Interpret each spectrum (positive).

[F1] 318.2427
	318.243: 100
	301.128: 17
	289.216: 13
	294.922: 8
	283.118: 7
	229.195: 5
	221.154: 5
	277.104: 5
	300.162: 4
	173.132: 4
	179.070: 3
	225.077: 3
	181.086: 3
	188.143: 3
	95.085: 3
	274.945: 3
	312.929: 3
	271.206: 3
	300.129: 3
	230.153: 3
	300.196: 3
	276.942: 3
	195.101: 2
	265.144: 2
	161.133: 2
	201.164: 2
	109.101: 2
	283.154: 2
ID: Tentative composition C20H32NO2+. It comes off at 223 s.

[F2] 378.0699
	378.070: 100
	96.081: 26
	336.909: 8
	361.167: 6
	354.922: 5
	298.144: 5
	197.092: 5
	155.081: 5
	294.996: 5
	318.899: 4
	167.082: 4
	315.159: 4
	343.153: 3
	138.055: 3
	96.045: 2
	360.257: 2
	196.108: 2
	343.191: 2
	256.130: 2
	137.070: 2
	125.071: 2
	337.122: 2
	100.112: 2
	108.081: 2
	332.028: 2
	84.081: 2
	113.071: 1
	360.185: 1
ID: Low-mass fragments fit 167.082 C8H11N2O2+, 155.081 C7H11N2O2+, 138.055 C7H8NO2+, 137.070 C7H9N2O+, 125.071 C6H9N2O+, 113.071 C5H9N2O+, 108.081 C7H10N+, 100.112 C6H14N+, 96.081 C6H10N+, 96.045 C5H6NO+, 84.081 C5H10N+. No confident formula. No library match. It comes off at 221 s.

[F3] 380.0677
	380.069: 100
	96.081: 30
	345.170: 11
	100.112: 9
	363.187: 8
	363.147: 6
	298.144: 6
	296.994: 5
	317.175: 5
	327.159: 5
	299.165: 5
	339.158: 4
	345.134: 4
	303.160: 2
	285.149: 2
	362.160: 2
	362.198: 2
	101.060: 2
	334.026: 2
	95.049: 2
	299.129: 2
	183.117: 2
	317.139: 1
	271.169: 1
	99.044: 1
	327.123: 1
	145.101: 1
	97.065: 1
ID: Low-mass fragments fit 101.060 C5H9O2+, 100.112 C6H14N+, 96.081 C6H10N+, 95.049 C6H7O+. No confident formula. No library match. It comes off at 222 s.

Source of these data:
Source given for the study: environmental samples
MS platform: Q Exactive
Extract: solid phase extraction (PPL), methanol
Method: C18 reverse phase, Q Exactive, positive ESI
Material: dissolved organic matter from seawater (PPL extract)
Data set: Lab ETNP 2017 and 2018
